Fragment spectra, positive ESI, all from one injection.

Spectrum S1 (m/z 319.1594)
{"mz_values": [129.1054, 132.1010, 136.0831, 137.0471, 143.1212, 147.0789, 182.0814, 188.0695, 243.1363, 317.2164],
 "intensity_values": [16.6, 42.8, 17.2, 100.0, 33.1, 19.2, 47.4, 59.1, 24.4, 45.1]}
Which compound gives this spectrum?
No confident match or formula. Retention time: 0.5 min.

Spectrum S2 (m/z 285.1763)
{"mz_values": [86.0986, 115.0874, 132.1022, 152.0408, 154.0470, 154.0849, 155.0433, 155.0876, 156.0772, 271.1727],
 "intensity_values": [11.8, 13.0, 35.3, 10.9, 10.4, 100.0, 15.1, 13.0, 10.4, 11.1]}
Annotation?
Unassigned. Retention time: 0.5 min.

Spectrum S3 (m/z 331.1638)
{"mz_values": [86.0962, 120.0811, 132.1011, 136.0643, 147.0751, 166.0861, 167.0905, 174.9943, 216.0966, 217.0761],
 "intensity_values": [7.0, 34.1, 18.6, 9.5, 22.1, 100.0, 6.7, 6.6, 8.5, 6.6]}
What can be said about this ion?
The ion is C18H23N2O4+. A better scan would help confirm this. Confidence 0.91. Retention time: 0.5 min.
Assigned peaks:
  217.0761 C15H9N2+ (loss of C3H14O4)
  166.0861 C9H12NO2+ (loss of C9H11NO2)
  132.1011 C6H14NO2+ (loss of C12H9NO2)
  120.0811 C8H10N+
  86.0962 C5H12N+

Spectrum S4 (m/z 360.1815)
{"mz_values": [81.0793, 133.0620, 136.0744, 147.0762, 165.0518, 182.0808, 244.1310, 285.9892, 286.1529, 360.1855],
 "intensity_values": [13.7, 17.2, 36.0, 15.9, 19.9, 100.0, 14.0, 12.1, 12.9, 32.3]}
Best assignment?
By mass alone: 147.0762 C5H11N2O3+. Retention time: 0.6 min.

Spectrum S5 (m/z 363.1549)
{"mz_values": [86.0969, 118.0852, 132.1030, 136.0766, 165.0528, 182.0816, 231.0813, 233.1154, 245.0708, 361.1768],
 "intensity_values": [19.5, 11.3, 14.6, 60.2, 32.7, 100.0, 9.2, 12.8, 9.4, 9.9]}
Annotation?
Tentative composition C18H23N2O6+. A better scan would help confirm this. Confidence 0.86. Retention time: 0.6 min.
Assigned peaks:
  245.0708 C16H9N2O+ (loss of C2H14O5)
  231.0813 C17H11O+ (loss of CH12N2O5)
  182.0816 C9H12NO3+ (loss of C9H11NO3)
  136.0766 C8H10NO+
  132.1030 C6H14NO2+
  86.0969 C5H12N+

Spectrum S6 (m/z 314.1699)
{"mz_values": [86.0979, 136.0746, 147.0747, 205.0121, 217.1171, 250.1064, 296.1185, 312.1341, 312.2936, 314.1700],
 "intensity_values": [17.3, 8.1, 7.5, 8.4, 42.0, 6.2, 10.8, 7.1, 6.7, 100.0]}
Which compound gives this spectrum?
Tentative composition C14H24N3O5+. A better scan would help confirm this. Retention time: 0.8 min.

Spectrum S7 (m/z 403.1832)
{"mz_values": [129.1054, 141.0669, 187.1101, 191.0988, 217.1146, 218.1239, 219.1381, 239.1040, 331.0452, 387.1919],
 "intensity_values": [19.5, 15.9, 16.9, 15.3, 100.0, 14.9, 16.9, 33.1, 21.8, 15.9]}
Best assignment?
No confident match or formula. Retention time: 1.0 min.

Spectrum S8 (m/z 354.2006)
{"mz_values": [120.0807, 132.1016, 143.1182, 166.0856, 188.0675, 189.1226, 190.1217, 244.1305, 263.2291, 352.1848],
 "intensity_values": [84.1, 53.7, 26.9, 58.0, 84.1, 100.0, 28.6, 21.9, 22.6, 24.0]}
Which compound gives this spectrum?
By mass alone: 143.1182 C7H15N2O+, 120.0807 C8H10N+. Retention time: 1.2 min.

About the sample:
Species: Mus musculus
Instrument: maXis
Treatment: high-fat diet
Time: 11 months
Strain: C57Bl/6
Health: SI, NASH, obese
Material: feces
Antibiotics: none
Extract: ethanol-water (9:1)
Method: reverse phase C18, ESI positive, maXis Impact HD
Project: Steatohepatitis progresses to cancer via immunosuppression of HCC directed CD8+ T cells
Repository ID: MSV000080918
